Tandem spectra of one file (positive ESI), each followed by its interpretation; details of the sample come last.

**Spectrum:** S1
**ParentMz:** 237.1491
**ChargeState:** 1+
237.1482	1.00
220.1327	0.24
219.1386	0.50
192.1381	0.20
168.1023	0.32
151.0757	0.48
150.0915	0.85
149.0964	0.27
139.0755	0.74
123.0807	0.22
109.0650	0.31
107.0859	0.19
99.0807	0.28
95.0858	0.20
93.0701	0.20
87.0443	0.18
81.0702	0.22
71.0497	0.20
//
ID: Ion C14H21O3+, likely [M+H]+ of C14H20O3; structure open. Estimated probability 0.85. RT 157 s.
Peak formulas, by exact mass: 237.1482: C14H21O3+ (precursor); 219.1386: C14H19O2+ (H2O lost); 151.0757: C9H11O2+ (C5H10O lost); 149.0964: C10H13O+ (C4H8O2 lost); 139.0755: C8H11O2+ (C6H10O lost); 123.0807: C8H11O+ (C6H10O2 lost); 109.0650: C7H9O+ (C7H12O2 lost); 107.0859: C8H11+ (C6H10O3 lost); 99.0807: C6H11O+ (C8H10O2 lost); 95.0858: C7H11+ (C7H10O3 lost); 93.0701: C7H9+ (C7H12O3 lost); 87.0443: C4H7O2+ (C10H14O lost); 81.0702: C6H9+ (C8H12O3 lost); 71.0497: C4H7O+ (C10H14O2 lost)

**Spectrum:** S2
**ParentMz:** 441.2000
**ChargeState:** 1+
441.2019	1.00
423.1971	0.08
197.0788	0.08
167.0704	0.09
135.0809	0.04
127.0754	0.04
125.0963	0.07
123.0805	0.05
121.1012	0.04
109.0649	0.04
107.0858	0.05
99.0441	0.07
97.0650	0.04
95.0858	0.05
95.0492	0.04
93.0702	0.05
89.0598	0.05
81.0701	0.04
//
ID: Ion formula probably C24H29N2O6+. The call may need more than this one scan. Estimated probability 0.57. RT 157 s.
Chance of each structure for C24H28N2O6 [M+H]+: 0.50 Diferuloyl putrescine, COc1cc(C=CC(=O)NCCCCNC(=O)C=Cc2ccc(O)c(OC)c2)ccc1O; 0.50 none of these
Peak formulas, by exact mass: 441.2019: C24H29N2O6+ (precursor); 167.0704: C9H11O3+; 135.0809: C9H11O+; 127.0754: C7H11O2+; 125.0963: C8H13O+; 123.0805: C8H11O+; 121.1012: C9H13+; 109.0649: C7H9O+; 107.0858: C8H11+; 99.0441: C5H7O2+; 97.0650: C6H9O+; 95.0858: C7H11+; 95.0492: C6H7O+; 93.0702: C7H9+; 81.0701: C6H9+

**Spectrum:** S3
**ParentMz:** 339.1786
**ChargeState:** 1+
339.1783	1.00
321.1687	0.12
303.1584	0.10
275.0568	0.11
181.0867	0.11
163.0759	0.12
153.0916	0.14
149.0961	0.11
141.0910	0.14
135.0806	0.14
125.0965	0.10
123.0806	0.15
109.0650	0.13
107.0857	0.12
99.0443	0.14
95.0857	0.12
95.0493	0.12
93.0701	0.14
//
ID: Ion formula probably C18H27O6+. Estimated probability 0.81. RT 157 s.
Peak formulas, by exact mass: 339.1783: C18H27O6+ (precursor); 321.1687: C18H25O5+ (H2O lost); 303.1584: C18H23O4+ (2 H2O lost); 181.0867: C10H13O3+ (C8H14O3 lost); 163.0759: C10H11O2+ (C8H16O4 lost); 153.0916: C9H13O2+ (C9H14O4 lost); 149.0961: C10H13O+ (C8H14O5 lost); 141.0910: C8H13O2+ (C10H14O4 lost); 135.0806: C9H11O+; 125.0965: C8H13O+; 123.0806: C8H11O+; 109.0650: C7H9O+; 107.0857: C8H11+; 99.0443: C5H7O2+; 95.0857: C7H11+; 95.0493: C6H7O+; 93.0701: C7H9+

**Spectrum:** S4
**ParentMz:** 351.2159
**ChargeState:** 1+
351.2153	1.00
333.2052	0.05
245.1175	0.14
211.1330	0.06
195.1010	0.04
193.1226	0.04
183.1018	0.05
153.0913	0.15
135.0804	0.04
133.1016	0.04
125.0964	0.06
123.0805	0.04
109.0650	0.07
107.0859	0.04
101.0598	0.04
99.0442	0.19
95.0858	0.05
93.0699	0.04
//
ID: Ion formula C20H31O5+; adduct and structure open. This scan alone may not settle the call. Estimated probability 0.97. RT 158 s.
Peak formulas, by exact mass: 351.2153: C20H31O5+ (precursor); 333.2052: C20H29O4+ (H2O lost); 211.1330: C12H19O3+ (C8H12O2 lost); 195.1010: C11H15O3+ (C9H16O2 lost); 193.1226: C12H17O2+ (C8H14O3 lost); 183.1018: C10H15O3+ (C10H16O2 lost); 153.0913: C9H13O2+ (C11H18O3 lost); 135.0804: C9H11O+; 133.1016: C10H13+; 125.0964: C8H13O+; 123.0805: C8H11O+; 109.0650: C7H9O+; 107.0859: C8H11+; 101.0598: C5H9O2+; 99.0442: C5H7O2+; 95.0858: C7H11+; 93.0699: C7H9+

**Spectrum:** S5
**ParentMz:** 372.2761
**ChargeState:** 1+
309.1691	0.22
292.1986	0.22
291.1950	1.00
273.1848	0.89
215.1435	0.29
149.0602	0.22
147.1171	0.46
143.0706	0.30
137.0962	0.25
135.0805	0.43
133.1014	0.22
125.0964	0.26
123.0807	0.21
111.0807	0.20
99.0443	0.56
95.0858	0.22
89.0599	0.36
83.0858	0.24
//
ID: Ion C20H38NO5+, likely [M+NH4]+ of C20H34O5; structure open. This scan alone may not settle the call. Estimated probability 0.76. RT 158 s.
Peak formulas, by exact mass: 291.1950: C18H27O3+ (C2H11NO2 lost); 273.1848: C18H25O2+ (C2H13NO3 lost); 149.0602: C9H9O2+; 147.1171: C11H15+; 143.0706: C7H11O3+; 137.0962: C9H13O+; 135.0805: C9H11O+; 133.1014: C10H13+; 125.0964: C8H13O+; 123.0807: C8H11O+; 111.0807: C7H11O+; 99.0443: C5H7O2+; 95.0858: C7H11+; 83.0858: C6H11+

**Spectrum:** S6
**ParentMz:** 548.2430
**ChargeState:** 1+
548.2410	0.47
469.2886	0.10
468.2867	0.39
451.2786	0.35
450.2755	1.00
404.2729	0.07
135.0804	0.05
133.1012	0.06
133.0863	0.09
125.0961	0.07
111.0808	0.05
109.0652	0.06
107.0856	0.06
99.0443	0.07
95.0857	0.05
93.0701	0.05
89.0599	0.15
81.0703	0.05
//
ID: Neutral losses: SO3 to 468.2867. Fragments with one fitting formula: 133.1012 C10H13+, 111.0808 C7H11O+, 109.0652 C7H9O+, 107.0856 C8H11+, 95.0857 C7H11+, 93.0701 C7H9+, 89.0599 C4H9O2+. Formula: undetermined. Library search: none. RT 159 s.

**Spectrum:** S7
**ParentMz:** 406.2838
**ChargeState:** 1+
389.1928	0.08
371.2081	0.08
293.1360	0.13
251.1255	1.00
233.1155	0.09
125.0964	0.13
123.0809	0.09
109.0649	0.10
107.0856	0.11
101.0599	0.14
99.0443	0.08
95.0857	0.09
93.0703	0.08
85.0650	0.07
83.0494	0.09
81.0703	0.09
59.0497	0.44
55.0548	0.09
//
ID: Fragments with one fitting formula: 123.0809 C8H11O+, 107.0856 C8H11+, 95.0857 C7H11+, 93.0703 C7H9+, 81.0703 C6H9+, 59.0497 C3H7O+, 55.0548 C4H7+. Formula: undetermined. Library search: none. RT 159 s.

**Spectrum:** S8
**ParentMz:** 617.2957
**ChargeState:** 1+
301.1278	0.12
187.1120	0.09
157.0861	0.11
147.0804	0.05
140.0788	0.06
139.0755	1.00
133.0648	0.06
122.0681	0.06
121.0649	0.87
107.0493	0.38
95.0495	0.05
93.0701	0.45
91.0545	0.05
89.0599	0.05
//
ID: Ion formula probably C33H45O11+. Estimated probability 0.79. RT 160 s.
Peak formulas, by exact mass: 301.1278: C14H21O7+; 187.1120: C13H15O+; 157.0861: C8H13O3+; 147.0804: C10H11O+; 139.0755: C8H11O2+; 133.0648: C9H9O+; 121.0649: C8H9O+; 107.0493: C7H7O+; 95.0495: C6H7O+; 93.0701: C7H9+; 91.0545: C7H7+; 89.0599: C4H9O2+

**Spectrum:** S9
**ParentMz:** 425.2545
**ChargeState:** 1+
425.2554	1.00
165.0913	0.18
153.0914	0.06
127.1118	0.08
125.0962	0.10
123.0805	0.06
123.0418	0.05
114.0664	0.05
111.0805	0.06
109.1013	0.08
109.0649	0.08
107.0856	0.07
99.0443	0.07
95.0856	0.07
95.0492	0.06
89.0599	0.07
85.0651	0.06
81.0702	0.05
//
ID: Ion formula probably C23H37O7+. Estimated probability 0.57. RT 160 s.
Peak formulas, by exact mass: 425.2554: C23H37O7+ (precursor); 165.0913: C10H13O2+; 153.0914: C9H13O2+; 127.1118: C8H15O+; 125.0962: C8H13O+; 123.0805: C8H11O+; 111.0805: C7H11O+; 109.1013: C8H13+; 109.0649: C7H9O+; 107.0856: C8H11+; 99.0443: C5H7O2+; 95.0856: C7H11+; 95.0492: C6H7O+; 89.0599: C4H9O2+; 85.0651: C5H9O+; 81.0702: C6H9+

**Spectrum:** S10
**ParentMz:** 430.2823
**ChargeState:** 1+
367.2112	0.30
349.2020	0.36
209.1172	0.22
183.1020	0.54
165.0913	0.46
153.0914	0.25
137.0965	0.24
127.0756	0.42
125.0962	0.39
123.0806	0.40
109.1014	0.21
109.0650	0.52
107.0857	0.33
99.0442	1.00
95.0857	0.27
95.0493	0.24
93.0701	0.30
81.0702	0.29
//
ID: Ion C22H40NO7+, likely [M+NH4]+ of C22H36O7; structure open. This scan alone may not settle the call. Estimated probability 0.79. RT 160 s.
Peak formulas, by exact mass: 367.2112: C20H31O6+ (C2H9NO lost); 349.2020: C20H29O5+ (C2H11NO2 lost); 209.1172: C12H17O3+; 183.1020: C10H15O3+; 165.0913: C10H13O2+; 153.0914: C9H13O2+; 137.0965: C9H13O+; 127.0756: C7H11O2+; 125.0962: C8H13O+; 123.0806: C8H11O+; 109.1014: C8H13+; 109.0650: C7H9O+; 107.0857: C8H11+; 99.0442: C5H7O2+; 95.0857: C7H11+; 95.0493: C6H7O+; 93.0701: C7H9+; 81.0702: C6H9+

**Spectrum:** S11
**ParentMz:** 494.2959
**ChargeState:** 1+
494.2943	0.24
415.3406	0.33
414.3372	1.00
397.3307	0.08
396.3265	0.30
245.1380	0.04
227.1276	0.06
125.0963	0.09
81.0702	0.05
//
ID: Ion C27H44NO5S+, likely [M+H]+ of C27H43NO5S; structure open. Estimated probability 0.77. RT 161 s.
Peak formulas, by exact mass: 494.2943: C27H44NO5S+ (precursor); 414.3372: C27H44NO2+ (SO3 lost); 396.3265: C27H42NO+ (H2O4S lost); 245.1380: C12H21O5+; 227.1276: C12H19O4+; 125.0963: C8H13O+; 81.0702: C6H9+

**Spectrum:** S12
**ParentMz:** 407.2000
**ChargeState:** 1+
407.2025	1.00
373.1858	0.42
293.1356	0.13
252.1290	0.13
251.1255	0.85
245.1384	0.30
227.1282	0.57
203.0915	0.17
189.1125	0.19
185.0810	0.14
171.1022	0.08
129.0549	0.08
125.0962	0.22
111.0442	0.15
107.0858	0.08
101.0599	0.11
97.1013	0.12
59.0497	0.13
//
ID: Fragments with one fitting formula: 171.1022 C9H15O3+, 107.0858 C8H11+, 97.1013 C7H13+, 59.0497 C3H7O+. Formula: undetermined. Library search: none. RT 161 s.

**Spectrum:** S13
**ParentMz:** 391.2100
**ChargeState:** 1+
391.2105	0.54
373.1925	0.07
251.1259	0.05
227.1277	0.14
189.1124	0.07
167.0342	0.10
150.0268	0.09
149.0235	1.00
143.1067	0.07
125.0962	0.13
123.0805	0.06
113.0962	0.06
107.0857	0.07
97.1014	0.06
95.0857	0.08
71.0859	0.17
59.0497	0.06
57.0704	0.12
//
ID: Ion C22H31O6+, likely [M+H]+ of C22H30O6; structure open. This scan alone may not settle the call. Estimated probability 0.72. RT 161 s.
Peak formulas, by exact mass: 391.2105: C22H31O6+ (precursor); 227.1277: C12H19O4+ (C10H12O2 lost); 189.1124: C9H17O4+; 167.0342: C8H7O4+; 149.0235: C8H5O3+; 143.1067: C8H15O2+; 125.0962: C8H13O+; 123.0805: C8H11O+; 113.0962: C7H13O+; 107.0857: C8H11+; 97.1014: C7H13+; 95.0857: C7H11+; 71.0859: C5H11+; 59.0497: C3H7O+; 57.0704: C4H9+

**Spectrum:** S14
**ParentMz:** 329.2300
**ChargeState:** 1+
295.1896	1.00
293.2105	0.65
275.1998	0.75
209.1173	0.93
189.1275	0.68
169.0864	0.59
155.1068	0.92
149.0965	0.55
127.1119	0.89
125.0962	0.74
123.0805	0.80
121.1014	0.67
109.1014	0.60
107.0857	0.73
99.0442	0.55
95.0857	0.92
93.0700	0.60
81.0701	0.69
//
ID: Ion C18H33O5+, likely [M+H]+ of C18H32O5; structure open. Estimated probability 0.83. RT 162 s.
Peak formulas, by exact mass: 295.1896: C17H27O4+ (CH6O lost); 293.2105: C18H29O3+ (2 H2O lost); 275.1998: C18H27O2+ (3 H2O lost); 169.0864: C9H13O3+ (C9H20O2 lost); 155.1068: C9H15O2+ (C9H18O3 lost); 149.0965: C10H13O+ (C8H20O4 lost); 127.1119: C8H15O+; 125.0962: C8H13O+; 123.0805: C8H11O+; 121.1014: C9H13+; 109.1014: C8H13+; 107.0857: C8H11+; 99.0442: C5H7O2+; 95.0857: C7H11+; 93.0700: C7H9+; 81.0701: C6H9+

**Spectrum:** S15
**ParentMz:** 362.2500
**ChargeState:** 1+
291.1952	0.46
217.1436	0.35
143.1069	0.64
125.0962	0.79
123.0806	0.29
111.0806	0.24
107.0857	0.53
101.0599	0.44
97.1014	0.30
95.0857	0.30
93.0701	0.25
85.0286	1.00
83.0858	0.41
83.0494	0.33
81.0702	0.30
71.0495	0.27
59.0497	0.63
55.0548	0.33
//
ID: Fragments with one fitting formula: 107.0857 C8H11+, 97.1014 C7H13+, 95.0857 C7H11+, 93.0701 C7H9+, 85.0286 C4H5O2+, 83.0858 C6H11+, 81.0702 C6H9+, 71.0495 C4H7O+, 59.0497 C3H7O+, 55.0548 C4H7+. Formula: undetermined. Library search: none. RT 162 s.

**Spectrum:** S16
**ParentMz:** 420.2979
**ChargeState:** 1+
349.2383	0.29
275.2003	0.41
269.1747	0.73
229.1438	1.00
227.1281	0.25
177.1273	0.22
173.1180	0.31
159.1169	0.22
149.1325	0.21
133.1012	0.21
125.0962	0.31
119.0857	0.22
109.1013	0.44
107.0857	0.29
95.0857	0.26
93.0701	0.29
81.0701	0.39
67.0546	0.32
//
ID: Ion C21H42NO7+, likely [M+NH4]+ of C21H38O7; structure open. This scan alone may not settle the call. Estimated probability 0.82. RT 163 s.
Peak formulas, by exact mass: 349.2383: C21H33O4+ (H9NO3 lost); 275.2003: C18H27O2+ (C3H15NO5 lost); 229.1438: C12H21O4+ (C9H21NO3 lost); 227.1281: C12H19O4+ (C9H23NO3 lost); 177.1273: C12H17O+; 173.1180: C9H17O3+; 159.1169: C12H15+; 149.1325: C11H17+; 133.1012: C10H13+; 125.0962: C8H13O+; 119.0857: C9H11+; 109.1013: C8H13+; 107.0857: C8H11+; 95.0857: C7H11+; 93.0701: C7H9+; 81.0701: C6H9+; 67.0546: C5H7+

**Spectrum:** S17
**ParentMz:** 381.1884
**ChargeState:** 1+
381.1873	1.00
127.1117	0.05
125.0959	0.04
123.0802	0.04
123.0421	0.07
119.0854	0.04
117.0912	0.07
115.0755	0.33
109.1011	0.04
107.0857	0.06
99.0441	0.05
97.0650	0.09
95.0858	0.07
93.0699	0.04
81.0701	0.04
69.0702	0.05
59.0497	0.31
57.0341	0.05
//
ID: Ion formula probably C18H30NaO7+. Estimated probability 0.56. RT 163 s.
Peak formulas, by exact mass: 381.1873: C18H30NaO7+ (precursor); 127.1117: C8H15O+; 125.0959: C8H13O+; 123.0802: C8H11O+; 123.0421: C5H8NaO2+; 119.0854: C9H11+; 117.0912: C6H13O2+; 115.0755: C6H11O2+; 109.1011: C8H13+; 107.0857: C8H11+; 99.0441: C5H7O2+; 97.0650: C6H9O+; 95.0858: C7H11+; 93.0699: C7H9+; 81.0701: C6H9+; 69.0702: C5H9+; 59.0497: C3H7O+; 57.0341: C3H5O+

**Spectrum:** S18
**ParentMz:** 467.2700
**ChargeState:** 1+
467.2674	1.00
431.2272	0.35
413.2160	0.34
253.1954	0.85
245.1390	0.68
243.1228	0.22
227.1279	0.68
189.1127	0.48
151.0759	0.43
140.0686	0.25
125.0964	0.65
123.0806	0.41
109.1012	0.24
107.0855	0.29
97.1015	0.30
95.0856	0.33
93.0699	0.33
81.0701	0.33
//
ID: Fragments with one fitting formula: 109.1012 C8H13+, 107.0855 C8H11+, 97.1015 C7H13+, 95.0856 C7H11+, 93.0699 C7H9+, 81.0701 C6H9+. Formula: undetermined. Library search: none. RT 164 s.

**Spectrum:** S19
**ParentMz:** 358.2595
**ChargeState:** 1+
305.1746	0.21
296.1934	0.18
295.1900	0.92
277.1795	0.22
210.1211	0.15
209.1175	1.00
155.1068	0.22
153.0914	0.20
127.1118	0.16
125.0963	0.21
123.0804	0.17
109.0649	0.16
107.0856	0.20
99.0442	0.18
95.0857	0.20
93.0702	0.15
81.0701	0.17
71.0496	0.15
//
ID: Ion C19H36NO5+, likely [M+NH4]+ of C19H32O5; structure open. This scan alone may not settle the call. Estimated probability 0.81. RT 165 s.
Peak formulas, by exact mass: 295.1900: C17H27O4+ (C2H9NO lost); 277.1795: C17H25O3+ (C2H11NO2 lost); 155.1068: C9H15O2+; 153.0914: C9H13O2+; 127.1118: C8H15O+; 125.0963: C8H13O+; 123.0804: C8H11O+; 109.0649: C7H9O+; 107.0856: C8H11+; 99.0442: C5H7O2+; 95.0857: C7H11+; 93.0702: C7H9+; 81.0701: C6H9+; 71.0496: C4H7O+

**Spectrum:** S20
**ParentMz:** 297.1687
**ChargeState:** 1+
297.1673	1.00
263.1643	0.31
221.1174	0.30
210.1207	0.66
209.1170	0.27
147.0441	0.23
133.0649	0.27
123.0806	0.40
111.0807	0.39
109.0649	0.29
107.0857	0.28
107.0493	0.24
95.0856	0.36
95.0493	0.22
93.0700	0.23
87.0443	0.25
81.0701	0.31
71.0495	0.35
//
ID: Fragments with one fitting formula: 107.0857 C8H11+, 95.0856 C7H11+, 93.0700 C7H9+, 87.0443 C4H7O2+, 81.0701 C6H9+, 71.0495 C4H7O+. Formula: undetermined. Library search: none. RT 165 s.

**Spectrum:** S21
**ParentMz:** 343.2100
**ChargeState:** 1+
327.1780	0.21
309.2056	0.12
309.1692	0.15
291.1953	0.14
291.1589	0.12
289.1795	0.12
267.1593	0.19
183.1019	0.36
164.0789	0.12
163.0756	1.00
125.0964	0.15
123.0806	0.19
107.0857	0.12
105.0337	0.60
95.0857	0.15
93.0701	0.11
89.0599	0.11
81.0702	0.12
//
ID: Ion formula probably C18H31O6+. This scan alone may not settle the call. Estimated probability 0.74. RT 165 s.
Peak formulas, by exact mass: 309.1692: C17H25O5+ (CH6O lost); 291.1589: C17H23O4+ (CH8O2 lost); 289.1795: C18H25O3+ (3 H2O lost); 267.1593: C15H23O4+ (C3H8O2 lost); 183.1019: C10H15O3+ (C8H16O3 lost); 163.0756: C10H11O2+ (C8H20O4 lost); 125.0964: C8H13O+; 123.0806: C8H11O+; 107.0857: C8H11+; 105.0337: C7H5O+; 95.0857: C7H11+; 93.0701: C7H9+; 89.0599: C4H9O2+; 81.0702: C6H9+

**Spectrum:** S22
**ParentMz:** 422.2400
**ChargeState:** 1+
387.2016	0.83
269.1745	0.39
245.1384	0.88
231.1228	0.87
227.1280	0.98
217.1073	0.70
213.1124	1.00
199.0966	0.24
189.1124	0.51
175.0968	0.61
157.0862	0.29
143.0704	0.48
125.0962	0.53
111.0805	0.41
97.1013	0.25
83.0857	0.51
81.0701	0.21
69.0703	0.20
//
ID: Ion formula probably C19H36NO9+. RT 166 s.
Peak formulas, by exact mass: 387.2016: C19H31O8+ (H2O + NH3 lost); 269.1745: C15H25O4+ (C4H11NO5 lost); 245.1384: C12H21O5+ (C7H15NO4 lost); 231.1228: C11H19O5+ (C8H17NO4 lost); 227.1280: C12H19O4+ (C7H17NO5 lost); 217.1073: C10H17O5+; 213.1124: C11H17O4+; 199.0966: C10H15O4+; 189.1124: C9H17O4+; 175.0968: C8H15O4+; 157.0862: C8H13O3+; 143.0704: C7H11O3+; 125.0962: C8H13O+; 111.0805: C7H11O+; 97.1013: C7H13+; 83.0857: C6H11+; 81.0701: C6H9+; 69.0703: C5H9+

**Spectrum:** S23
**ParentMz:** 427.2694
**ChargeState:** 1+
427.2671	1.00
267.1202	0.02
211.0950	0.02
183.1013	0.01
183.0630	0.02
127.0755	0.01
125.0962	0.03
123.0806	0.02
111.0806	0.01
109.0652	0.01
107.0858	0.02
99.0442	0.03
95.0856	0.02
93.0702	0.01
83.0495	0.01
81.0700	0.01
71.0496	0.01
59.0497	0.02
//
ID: Ion formula probably C21H40NaO7+. Another ion of the same compound would help confirm this. Estimated probability 0.53. RT 167 s.
Peak formulas, by exact mass: 427.2671: C21H40NaO7+ (precursor); 267.1202: C12H20NaO5+ (C9H20O2 lost); 211.0950: C9H16NaO4+; 183.1013: C10H15O3+; 183.0630: C7H12NaO4+; 127.0755: C7H11O2+; 125.0962: C8H13O+; 123.0806: C8H11O+; 111.0806: C7H11O+; 109.0652: C7H9O+; 107.0858: C8H11+; 99.0442: C5H7O2+; 95.0856: C7H11+; 93.0702: C7H9+; 83.0495: C5H7O+; 81.0700: C6H9+; 71.0496: C4H7O+; 59.0497: C3H7O+

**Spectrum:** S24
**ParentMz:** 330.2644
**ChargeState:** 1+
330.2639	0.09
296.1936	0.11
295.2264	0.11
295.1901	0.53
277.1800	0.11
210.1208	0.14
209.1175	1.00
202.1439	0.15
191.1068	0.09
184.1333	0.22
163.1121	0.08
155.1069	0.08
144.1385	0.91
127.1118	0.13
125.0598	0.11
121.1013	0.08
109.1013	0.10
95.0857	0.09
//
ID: Ion C18H36NO4+, likely [M+H]+ of C18H35NO4; structure open. Much of the strong signal is not assigned to this ion. RT 167 s.

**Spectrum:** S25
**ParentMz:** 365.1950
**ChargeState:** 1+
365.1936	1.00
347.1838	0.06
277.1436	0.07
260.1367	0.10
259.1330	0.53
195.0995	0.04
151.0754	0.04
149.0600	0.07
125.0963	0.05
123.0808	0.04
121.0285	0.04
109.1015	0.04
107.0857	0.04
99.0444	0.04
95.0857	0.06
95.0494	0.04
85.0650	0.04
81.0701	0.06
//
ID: Neutral losses: H2O to 347.1838. Fragments with one fitting formula: 109.1015 C8H13+, 107.0857 C8H11+, 99.0444 C5H7O2+, 95.0857 C7H11+, 81.0701 C6H9+. Formula: undetermined. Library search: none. RT 167 s.

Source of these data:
Source: Homo sapiens
Mass spectrometer: Q Exactive
Material: feces
Method: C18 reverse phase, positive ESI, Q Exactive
Time: day 3
Extract: ethanol-water (9:1)
